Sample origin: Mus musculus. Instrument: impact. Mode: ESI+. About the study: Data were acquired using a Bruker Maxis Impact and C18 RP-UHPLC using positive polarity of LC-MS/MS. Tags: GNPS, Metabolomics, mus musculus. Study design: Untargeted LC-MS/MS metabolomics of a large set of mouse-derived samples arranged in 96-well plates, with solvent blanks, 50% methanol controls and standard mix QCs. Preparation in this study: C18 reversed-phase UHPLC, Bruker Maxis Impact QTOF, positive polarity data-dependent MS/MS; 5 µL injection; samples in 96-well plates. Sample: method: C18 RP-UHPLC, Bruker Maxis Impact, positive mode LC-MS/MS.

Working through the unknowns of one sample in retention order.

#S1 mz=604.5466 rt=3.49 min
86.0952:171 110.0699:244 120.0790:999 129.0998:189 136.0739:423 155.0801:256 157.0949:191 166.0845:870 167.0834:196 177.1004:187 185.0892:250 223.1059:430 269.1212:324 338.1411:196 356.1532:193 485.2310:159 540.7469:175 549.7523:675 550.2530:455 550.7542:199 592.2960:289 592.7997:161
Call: Small ions: 86.0952 C5H12N+. No confident formula. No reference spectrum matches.

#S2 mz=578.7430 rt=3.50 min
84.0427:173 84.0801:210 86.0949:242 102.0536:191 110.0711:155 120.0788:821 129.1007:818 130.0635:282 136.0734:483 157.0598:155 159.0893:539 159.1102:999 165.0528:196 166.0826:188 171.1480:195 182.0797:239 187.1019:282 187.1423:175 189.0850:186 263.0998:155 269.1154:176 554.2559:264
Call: Small ions: 130.0635 C9H8N+, 102.0536 C4H8NO2+, 86.0949 C5H12N+, 84.0801 C5H10N+. No confident formula. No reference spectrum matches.

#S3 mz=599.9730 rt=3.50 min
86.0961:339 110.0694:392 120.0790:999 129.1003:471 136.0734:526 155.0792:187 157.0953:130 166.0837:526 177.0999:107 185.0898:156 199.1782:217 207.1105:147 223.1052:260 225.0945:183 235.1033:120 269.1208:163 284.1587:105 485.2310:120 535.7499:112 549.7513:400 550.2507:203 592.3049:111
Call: Small ions: 86.0961 C5H12N+. No confident formula. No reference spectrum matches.

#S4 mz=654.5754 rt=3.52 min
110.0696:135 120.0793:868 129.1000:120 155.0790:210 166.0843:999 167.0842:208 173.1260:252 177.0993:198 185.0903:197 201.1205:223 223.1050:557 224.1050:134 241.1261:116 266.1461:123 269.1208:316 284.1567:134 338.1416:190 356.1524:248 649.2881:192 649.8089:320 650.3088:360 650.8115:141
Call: No confident formula. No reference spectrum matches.

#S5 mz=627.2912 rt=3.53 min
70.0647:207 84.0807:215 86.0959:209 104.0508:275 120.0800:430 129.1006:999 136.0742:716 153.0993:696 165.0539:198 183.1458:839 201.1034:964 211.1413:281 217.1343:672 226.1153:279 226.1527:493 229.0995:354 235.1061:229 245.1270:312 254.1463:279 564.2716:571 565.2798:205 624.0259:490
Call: Small ions: 86.0959 C5H12N+, 84.0807 C5H10N+, 70.0647 C4H8N+. No confident formula. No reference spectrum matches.

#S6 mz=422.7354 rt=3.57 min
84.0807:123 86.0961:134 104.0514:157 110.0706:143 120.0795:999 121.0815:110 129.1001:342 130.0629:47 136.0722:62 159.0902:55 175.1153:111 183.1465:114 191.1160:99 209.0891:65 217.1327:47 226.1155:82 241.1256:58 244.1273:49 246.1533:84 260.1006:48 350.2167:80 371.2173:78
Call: Small ions: 86.0961 C5H12N+, 84.0807 C5H10N+. No confident formula. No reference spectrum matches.

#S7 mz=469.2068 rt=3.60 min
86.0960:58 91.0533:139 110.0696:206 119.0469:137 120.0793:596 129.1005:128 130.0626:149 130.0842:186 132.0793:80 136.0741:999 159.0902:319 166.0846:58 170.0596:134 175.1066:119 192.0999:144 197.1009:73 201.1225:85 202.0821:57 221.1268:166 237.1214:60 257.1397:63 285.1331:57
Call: Small ions: 132.0793 C9H10N+, 91.0533 C7H7+, 86.0960 C5H12N+. No confident formula. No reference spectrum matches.

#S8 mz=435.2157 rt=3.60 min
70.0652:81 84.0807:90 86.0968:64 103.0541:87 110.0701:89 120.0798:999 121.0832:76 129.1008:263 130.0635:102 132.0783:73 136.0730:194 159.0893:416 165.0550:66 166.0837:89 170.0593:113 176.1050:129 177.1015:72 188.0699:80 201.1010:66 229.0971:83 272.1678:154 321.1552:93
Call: Small ions: 130.0635 C9H8N+, 103.0541 C8H7+, 86.0968 C5H12N+, 84.0807 C5H10N+, 70.0652 C4H8N+. No confident formula. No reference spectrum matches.

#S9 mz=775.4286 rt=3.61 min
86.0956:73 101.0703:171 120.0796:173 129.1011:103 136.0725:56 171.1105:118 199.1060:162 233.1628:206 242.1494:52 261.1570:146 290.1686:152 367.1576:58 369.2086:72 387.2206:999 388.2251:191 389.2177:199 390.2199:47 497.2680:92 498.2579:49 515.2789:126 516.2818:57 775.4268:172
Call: Small ions: 101.0703 C4H9N2O+, 86.0956 C5H12N+. No confident formula. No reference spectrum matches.

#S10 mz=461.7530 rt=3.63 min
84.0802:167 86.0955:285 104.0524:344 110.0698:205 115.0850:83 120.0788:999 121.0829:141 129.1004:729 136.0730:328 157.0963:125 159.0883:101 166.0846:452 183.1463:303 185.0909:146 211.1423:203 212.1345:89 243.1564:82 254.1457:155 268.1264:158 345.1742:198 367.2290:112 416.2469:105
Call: Small ions: 115.0850 C5H11N2O+, 86.0955 C5H12N+, 84.0802 C5H10N+. No confident formula. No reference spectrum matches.

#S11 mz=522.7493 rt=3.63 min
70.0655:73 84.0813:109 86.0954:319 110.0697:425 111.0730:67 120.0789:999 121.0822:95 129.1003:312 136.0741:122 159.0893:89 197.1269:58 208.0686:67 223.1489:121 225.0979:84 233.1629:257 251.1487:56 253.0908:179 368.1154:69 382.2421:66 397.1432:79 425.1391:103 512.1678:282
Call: Small ions: 86.0954 C5H12N+, 70.0655 C4H8N+. No confident formula. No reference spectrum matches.

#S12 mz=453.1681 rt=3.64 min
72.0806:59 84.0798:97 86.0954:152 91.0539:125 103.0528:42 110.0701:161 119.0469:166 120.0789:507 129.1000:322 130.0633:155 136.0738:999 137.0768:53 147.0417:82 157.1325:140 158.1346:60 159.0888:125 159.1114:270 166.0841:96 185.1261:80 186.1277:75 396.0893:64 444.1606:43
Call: Small ions: 91.0539 C7H7+, 86.0954 C5H12N+, 84.0798 C5H10N+, 72.0806 C4H10N+. No confident formula. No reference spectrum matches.

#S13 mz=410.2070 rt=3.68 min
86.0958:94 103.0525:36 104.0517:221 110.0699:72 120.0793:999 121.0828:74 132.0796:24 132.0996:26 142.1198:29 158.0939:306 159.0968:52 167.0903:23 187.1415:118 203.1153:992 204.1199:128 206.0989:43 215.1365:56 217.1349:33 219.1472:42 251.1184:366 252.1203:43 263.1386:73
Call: Ion C20H32N3O4S+, likely [M+H]+ of C20H31N3O4S; structure open. Estimated probability 0.79.
Assigned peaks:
  86.0958 C5H12N+
  104.0517 C4H10NS+
  110.0699 C5H8N3+
  158.0939 C11H12N+
  187.1415 C9H19N2O2+
  203.1153 C12H15N2O+
  206.0989 C12H16NS+
  215.1365 C10H19N2O3+
  219.1472 C13H19N2O+
  251.1184 C13H19N2OS+
Candidates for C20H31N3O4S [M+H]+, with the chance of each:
  Phe-Met-Leu, CSCCC(NC(=O)C(N)Cc1ccccc1)C(=O)NC(CC(C)C)C(=O)O (18%)
  Phe-Met-Ile, CCC(C)C(NC(=O)C(CCSC)NC(=O)C(N)Cc1ccccc1)C(=O)O (17%)
  Phe-Leu-Met, CSCCC(NC(=O)C(CC(C)C)NC(=O)C(N)Cc1ccccc1)C(=O)O (6%)
  Met-Phe-Leu, CSCCC(N)C(=O)NC(Cc1ccccc1)C(=O)NC(CC(C)C)C(=O)O (5%)
  other (54%)

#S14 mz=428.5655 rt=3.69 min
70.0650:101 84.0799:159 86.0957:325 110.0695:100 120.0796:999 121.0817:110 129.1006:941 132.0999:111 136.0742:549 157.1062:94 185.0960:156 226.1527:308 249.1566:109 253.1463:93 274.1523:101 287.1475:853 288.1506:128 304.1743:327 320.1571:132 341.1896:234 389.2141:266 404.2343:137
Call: Small ions: 86.0957 C5H12N+, 84.0799 C5H10N+, 70.0650 C4H8N+. No confident formula. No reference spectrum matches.

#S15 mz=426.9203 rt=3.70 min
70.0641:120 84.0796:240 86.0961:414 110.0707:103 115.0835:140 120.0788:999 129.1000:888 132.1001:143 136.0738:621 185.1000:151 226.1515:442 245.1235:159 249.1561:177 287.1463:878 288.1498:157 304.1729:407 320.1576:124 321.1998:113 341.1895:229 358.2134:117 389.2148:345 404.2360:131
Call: Small ions: 86.0961 C5H12N+, 84.0796 C5H10N+, 70.0641 C4H8N+. No confident formula. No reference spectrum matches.

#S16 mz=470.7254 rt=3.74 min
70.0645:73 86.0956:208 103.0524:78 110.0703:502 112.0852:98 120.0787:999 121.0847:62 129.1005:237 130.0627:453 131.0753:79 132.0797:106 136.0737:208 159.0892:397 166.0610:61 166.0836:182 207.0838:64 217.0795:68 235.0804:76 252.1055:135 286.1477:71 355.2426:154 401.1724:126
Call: Small ions: 132.0797 C9H10N+, 86.0956 C5H12N+, 70.0645 C4H8N+. No confident formula. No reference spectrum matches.

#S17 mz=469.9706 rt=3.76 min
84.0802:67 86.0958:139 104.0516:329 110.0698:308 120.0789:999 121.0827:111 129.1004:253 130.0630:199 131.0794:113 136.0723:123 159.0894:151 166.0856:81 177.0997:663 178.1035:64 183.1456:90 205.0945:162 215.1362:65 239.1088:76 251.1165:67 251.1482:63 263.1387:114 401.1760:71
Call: Small ions: 131.0794 C5H11N2O2+, 86.0958 C5H12N+, 84.0802 C5H10N+. No confident formula. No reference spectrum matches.

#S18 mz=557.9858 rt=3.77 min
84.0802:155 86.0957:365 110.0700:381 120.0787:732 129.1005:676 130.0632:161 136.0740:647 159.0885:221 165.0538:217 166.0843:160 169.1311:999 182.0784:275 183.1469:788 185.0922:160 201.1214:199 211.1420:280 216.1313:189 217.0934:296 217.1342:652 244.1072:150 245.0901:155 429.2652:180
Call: Small ions: 86.0957 C5H12N+, 84.0802 C5H10N+. No confident formula. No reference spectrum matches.

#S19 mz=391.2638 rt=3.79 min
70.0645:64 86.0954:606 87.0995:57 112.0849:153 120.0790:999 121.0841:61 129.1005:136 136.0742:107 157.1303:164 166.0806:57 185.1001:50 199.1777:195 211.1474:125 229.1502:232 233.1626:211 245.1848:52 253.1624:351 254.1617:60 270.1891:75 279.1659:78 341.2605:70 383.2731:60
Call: Small ions: 86.0954 C5H12N+, 70.0645 C4H8N+. No confident formula. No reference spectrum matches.

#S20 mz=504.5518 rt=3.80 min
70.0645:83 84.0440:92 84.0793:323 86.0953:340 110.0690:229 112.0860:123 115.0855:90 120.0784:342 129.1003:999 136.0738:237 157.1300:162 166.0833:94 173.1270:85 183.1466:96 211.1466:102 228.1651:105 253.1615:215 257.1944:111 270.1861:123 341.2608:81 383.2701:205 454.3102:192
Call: Small ions: 115.0855 C5H11N2O+, 86.0953 C5H12N+, 84.0793 C5H10N+, 84.0440 C4H6NO+, 70.0645 C4H8N+. No confident formula. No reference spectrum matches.

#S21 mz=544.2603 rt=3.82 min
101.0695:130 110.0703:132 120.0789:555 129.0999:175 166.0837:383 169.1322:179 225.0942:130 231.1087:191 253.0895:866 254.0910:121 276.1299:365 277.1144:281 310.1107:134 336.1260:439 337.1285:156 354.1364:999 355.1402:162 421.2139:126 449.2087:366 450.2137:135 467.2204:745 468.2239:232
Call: Small ions: 101.0695 C4H9N2O+. No confident formula. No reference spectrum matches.

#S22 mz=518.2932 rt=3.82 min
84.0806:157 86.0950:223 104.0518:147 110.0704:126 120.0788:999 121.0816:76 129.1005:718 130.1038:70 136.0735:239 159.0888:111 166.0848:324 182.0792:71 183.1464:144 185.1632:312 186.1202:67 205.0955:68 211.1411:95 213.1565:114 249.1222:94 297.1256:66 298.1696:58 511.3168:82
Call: Ion C26H40N5O6+, likely [M+H]+ of C26H39N5O6; structure open. This scan alone may not settle the call. Estimated probability 0.84.
Assigned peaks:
  84.0806 C5H10N+
  86.0950 C5H12N+
  110.0704 C5H8N3+
  166.0848 C9H12NO2+
  182.0792 C9H12NO3+
  185.1632 C10H21N2O+
  205.0955 C11H13N2O2+
  211.1411 C11H19N2O2+
  249.1222 C13H17N2O3+
  298.1696 C9H24N5O6+
